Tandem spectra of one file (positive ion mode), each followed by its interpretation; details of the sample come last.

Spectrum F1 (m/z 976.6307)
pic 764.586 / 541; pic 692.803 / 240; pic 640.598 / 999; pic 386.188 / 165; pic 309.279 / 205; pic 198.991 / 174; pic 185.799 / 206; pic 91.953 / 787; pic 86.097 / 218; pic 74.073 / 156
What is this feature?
Fragments with one fitting formula: 86.097 C5H12N+, 74.073 C2H8N3+. Possible markers: 86.097 (leucine or isoleucine immonium). It comes off at 16.0 min. CE 27.5.

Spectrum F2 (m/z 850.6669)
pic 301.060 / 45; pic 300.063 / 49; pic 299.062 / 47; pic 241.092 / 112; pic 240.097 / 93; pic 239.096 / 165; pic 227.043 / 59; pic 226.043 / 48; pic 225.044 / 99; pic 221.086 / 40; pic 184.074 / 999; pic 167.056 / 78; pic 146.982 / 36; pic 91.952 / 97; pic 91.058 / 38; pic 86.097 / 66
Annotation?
Likely the lipid PC O-42:5 (C50H92NO7P, [M+H]+). The spectrum may be mixed. It comes off at 16.2 min. CE 27.5.
Fragment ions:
- m/z 86.097 C5H12N+
- m/z 184.074 C5H15NO4P+
- m/z 239.096 C15H13NO2+•
- m/z 300.063 C12H15NO6P+

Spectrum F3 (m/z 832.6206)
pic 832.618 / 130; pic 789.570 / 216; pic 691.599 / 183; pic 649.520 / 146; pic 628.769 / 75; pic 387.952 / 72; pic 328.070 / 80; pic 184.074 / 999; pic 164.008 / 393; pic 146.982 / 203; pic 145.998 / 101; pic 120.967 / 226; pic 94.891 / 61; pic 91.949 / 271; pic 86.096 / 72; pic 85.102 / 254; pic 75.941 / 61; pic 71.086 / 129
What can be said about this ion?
Ion formula C49H87NO7P+; adduct and structure open. This scan alone may not settle the call. It comes off at 16.2 min. CE 27.5.
Fragment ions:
- m/z 71.086 C5H11+
- m/z 85.102 C6H13+
- m/z 86.096 C5H12N+
- m/z 184.074 C5H15NO4P+
- m/z 789.570 C46H80NO7P+•
- m/z 832.618 C49H87NO7P+ (precursor)

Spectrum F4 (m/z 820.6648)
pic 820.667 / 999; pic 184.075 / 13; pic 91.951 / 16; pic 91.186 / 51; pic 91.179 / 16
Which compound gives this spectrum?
Ion formula C47H91NNaO8+; adduct and structure open. Another ion of the same compound would help confirm this. It comes off at 16.3 min. CE 27.5.

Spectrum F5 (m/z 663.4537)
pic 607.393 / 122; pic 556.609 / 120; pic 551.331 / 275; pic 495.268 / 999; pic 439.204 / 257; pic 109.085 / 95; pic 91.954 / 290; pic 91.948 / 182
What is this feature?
Tentatively Tris(2,4-di-tert-butylphenyl)phosphate, CC(C)(C)c1ccc(OP(=O)(Oc2ccc(C(C)(C)C)cc2C(C)(C)C)Oc2ccc(C(C)(C)C)cc2C(C)(C)C)c(C(C)(C)C)c1 (C42H63O4P, [M+H]+). It comes off at 16.0 min. CE 27.5.
Ranked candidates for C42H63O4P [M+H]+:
- Tris(2,4-di-tert-butylphenyl)phosphate, CC(C)(C)c1ccc(OP(=O)(Oc2ccc(C(C)(C)C)cc2C(C)(C)C)Oc2ccc(C(C)(C)C)cc2C(C)(C)C)c(C(C)(C)C)c1 (67%)
- tris(3,5-ditert-butylphenyl) phosphate, CC(C)(C)c1cc(OP(=O)(Oc2cc(C(C)(C)C)cc(C(C)(C)C)c2)Oc2cc(C(C)(C)C)cc(C(C)(C)C)c2)cc(C(C)(C)C)c1 (7%)
- none of these (26%)
Fragment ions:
- m/z 439.204 C26H32O4P+
- m/z 495.268 C30H40O4P+
- m/z 551.331 C34H48O4P+
- m/z 607.393 C38H56O4P+ (C4H8 lost)

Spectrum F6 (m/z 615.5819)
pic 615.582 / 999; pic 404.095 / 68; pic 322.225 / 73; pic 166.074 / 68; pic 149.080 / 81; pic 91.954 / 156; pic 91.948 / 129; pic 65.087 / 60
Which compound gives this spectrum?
Ion formula C38H76N2NaO2+; adduct and structure open. Another ion of the same compound would help confirm this. It comes off at 15.8 min. CE 27.5.

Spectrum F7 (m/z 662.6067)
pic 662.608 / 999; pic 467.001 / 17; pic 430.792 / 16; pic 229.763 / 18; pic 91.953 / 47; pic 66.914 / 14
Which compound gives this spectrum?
Ion formula C40H81NNaO4+; adduct and structure open. Another ion of the same compound would help confirm this. It comes off at 15.9 min. CE 27.5.

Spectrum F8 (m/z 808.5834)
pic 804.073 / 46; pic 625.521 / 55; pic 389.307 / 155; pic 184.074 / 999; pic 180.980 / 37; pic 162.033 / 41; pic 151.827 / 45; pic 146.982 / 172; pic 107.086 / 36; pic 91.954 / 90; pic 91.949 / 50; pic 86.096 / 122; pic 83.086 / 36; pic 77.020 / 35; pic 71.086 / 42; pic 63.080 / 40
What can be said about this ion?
Ion C46H83NO8P+, likely [M+H]+ of C46H82NO8P; structure open. Likely class: Glycerophospholipids. This scan alone may not settle the call. It comes off at 16.1 min. CE 27.5.
Fragment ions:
- m/z 71.086 C5H11+
- m/z 86.096 C5H12N+
- m/z 162.033 C5H9NO3P+
- m/z 184.074 C5H15NO4P+
- m/z 389.307 C25H41O3+

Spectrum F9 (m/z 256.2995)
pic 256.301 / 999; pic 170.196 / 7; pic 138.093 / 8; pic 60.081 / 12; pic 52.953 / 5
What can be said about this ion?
Ion formula C17H38N+; adduct and structure open. It comes off at 16.1 min. CE 27.5.

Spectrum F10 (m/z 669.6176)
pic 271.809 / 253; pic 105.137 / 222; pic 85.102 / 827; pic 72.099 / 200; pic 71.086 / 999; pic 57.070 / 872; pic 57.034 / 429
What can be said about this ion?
Ion formula probably C45H81O3+. It comes off at 16.1 min. CE 27.5.
Fragment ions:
- m/z 57.034 C3H5O+
- m/z 57.070 C4H9+
- m/z 71.086 C5H11+
- m/z 85.102 C6H13+

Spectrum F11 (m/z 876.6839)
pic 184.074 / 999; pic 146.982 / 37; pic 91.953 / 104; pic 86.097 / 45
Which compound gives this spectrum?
Ion C52H95NO7P+, likely [M+H]+ of C52H94NO7P; structure open. Likely class: Glycerophospholipids. It comes off at 16.0 min. CE 27.5.
Fragment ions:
- m/z 86.097 C5H12N+
- m/z 184.074 C5H15NO4P+

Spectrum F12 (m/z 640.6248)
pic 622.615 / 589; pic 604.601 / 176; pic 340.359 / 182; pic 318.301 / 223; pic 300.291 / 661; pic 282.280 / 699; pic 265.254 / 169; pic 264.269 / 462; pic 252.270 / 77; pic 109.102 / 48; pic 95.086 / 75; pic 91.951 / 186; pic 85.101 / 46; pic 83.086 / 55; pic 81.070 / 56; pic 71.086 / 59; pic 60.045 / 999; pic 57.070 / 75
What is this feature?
A weak lead: Cer 40:0;O3, C40H81NO4, [M+H]+. It comes off at 15.9 min. CE 27.5.
Fragment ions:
- m/z 57.070 C4H9+
- m/z 60.045 C2H6NO+
- m/z 71.086 C5H11+
- m/z 81.070 C6H9+
- m/z 83.086 C6H11+
- m/z 85.101 C6H13+
- m/z 95.086 C7H11+
- m/z 109.102 C8H13+
- m/z 252.270 C17H34N+
- m/z 264.269 C18H34N+
- m/z 265.254 C18H33O+
- m/z 282.280 C18H36NO+
- m/z 300.291 C18H38NO2+
- m/z 318.301 C18H40NO3+
- m/z 340.359 C22H46NO+
- m/z 604.601 C40H78NO2+ (2 H2O lost)
- m/z 622.615 C40H80NO3+ (H2O lost)

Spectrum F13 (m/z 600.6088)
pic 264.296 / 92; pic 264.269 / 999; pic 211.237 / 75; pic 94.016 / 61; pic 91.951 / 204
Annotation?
A weak lead: Cer 41:1;O2, C41H81NO3, [M+H-2H2O]+. Another ion of the same compound would help confirm this. It comes off at 16.3 min. CE 27.5.
Fragment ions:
- m/z 264.269 C18H34N+

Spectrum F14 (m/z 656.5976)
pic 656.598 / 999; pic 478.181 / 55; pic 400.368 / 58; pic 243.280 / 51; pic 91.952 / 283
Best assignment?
Ion formula probably C41H79NNaO3+. Another ion of the same compound would help confirm this. It comes off at 15.9 min. CE 27.5.

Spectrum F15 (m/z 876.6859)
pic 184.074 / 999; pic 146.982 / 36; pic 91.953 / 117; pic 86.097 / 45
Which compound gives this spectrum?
Ion C52H95NO7P+, likely [M+H]+ of C52H94NO7P; structure open. Likely class: Glycerophospholipids. It comes off at 16.3 min. CE 27.5.
Fragment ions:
- m/z 86.097 C5H12N+
- m/z 184.074 C5H15NO4P+

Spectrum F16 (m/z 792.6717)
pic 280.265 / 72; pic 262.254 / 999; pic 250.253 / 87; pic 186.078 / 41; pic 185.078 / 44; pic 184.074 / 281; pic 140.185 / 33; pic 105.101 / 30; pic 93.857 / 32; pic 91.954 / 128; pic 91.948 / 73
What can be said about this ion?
Likely the lipid HexCer 42:2;O2 (C48H91NO8, [M+H-H2O]+). It comes off at 15.8 min. CE 27.5.
Fragment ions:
- m/z 184.074 C9H12O4+•
- m/z 250.253 C17H32N+
- m/z 262.254 C18H32N+
- m/z 280.265 C18H34NO+

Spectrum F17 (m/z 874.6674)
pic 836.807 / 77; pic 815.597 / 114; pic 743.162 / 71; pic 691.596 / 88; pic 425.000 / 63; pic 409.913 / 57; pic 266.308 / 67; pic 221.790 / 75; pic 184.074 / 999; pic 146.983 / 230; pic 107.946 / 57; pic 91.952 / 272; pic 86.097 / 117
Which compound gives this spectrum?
A weak lead: PC O-44:7, C52H92NO7P, [M+H]+. This scan alone may not settle the call. It comes off at 16.0 min. CE 27.5.
Fragment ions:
- m/z 86.097 C5H12N+
- m/z 184.074 C5H15NO4P+
- m/z 815.597 C49H84O7P+ (C3H9N lost)

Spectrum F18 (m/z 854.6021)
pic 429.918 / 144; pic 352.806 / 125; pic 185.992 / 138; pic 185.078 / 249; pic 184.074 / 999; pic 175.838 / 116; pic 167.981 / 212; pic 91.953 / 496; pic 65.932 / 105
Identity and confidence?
Ion formula probably C46H90KNO8P+. Another ion of the same compound would help confirm this. It comes off at 16.2 min. CE 27.5.

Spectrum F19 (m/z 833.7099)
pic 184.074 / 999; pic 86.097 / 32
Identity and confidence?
Ion C47H98N2O7P+, likely [M+H]+ of C47H97N2O7P; structure open. It comes off at 16.0 min. CE 27.5.
Fragment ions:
- m/z 184.074 C5H15NO4P+

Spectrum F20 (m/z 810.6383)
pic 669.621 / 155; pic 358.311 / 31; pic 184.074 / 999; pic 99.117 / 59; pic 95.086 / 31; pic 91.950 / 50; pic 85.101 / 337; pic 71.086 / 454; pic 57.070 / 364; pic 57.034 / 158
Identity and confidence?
Ion formula probably C47H89NO7P+. Likely class: Glycerophospholipids. It comes off at 16.2 min. CE 27.5.
Fragment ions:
- m/z 57.034 C3H5O+
- m/z 57.070 C4H9+
- m/z 71.086 C5H11+
- m/z 85.101 C6H13+
- m/z 99.117 C7H15+
- m/z 184.074 C5H15NO4P+
- m/z 669.621 C45H81O3+

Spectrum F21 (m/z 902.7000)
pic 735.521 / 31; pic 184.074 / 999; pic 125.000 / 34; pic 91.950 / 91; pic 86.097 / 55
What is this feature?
Ion C54H97NO7P+, likely [M+H]+ of C54H96NO7P; structure open. It comes off at 16.0 min. CE 27.5.
Fragment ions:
- m/z 86.097 C5H12N+
- m/z 184.074 C5H15NO4P+

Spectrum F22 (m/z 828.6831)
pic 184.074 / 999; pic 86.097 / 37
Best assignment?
Ion C48H95NO7P+, likely [M+H]+ of C48H94NO7P; structure open. It comes off at 16.3 min. CE 27.5.
Fragment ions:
- m/z 184.074 C5H15NO4P+

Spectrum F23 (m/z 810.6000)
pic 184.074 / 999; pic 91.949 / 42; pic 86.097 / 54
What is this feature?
Ion C46H85NO8P+, likely [M+H]+ of C46H84NO8P; structure open. Likely class: Glycerophospholipids. It comes off at 16.1 min. CE 27.5.
Fragment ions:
- m/z 86.097 C5H12N+
- m/z 184.074 C5H15NO4P+

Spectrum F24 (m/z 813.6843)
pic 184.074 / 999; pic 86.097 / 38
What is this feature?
Ion C47H94N2O6P+, likely [M+H]+ of C47H93N2O6P; structure open. Likely class: Sphingolipids. It comes off at 16.1 min. CE 27.5.
Fragment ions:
- m/z 184.074 C5H15NO4P+

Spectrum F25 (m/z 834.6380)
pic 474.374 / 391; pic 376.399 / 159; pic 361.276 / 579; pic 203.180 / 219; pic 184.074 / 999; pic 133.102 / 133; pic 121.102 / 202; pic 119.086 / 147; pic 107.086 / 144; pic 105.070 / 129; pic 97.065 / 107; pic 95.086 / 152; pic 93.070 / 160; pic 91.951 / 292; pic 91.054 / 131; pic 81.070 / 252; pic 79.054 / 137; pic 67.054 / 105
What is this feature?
Ion formula probably C49H89NO7P+. Likely class: Glycerophospholipids. It comes off at 16.3 min. CE 27.5.
Fragment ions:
- m/z 67.054 C5H7+
- m/z 79.054 C6H7+
- m/z 81.070 C6H9+
- m/z 91.054 C7H7+
- m/z 93.070 C7H9+
- m/z 95.086 C7H11+
- m/z 97.065 C6H9O+
- m/z 105.070 C8H9+
- m/z 107.086 C8H11+
- m/z 119.086 C9H11+
- m/z 121.102 C9H13+
- m/z 133.102 C10H13+
- m/z 184.074 C5H15NO4P+
- m/z 203.180 C15H23+
- m/z 361.276 C23H37O3+
- m/z 474.374 C26H53NO4P+

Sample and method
Organism or sample type: Mus musculus
Acquired on: Thermo Q Exactive Orbitrap
Material: blood plasma
Treatment: dimethyl fumarate
Medium: high-fat diet
This injection: diet: HFD
Study: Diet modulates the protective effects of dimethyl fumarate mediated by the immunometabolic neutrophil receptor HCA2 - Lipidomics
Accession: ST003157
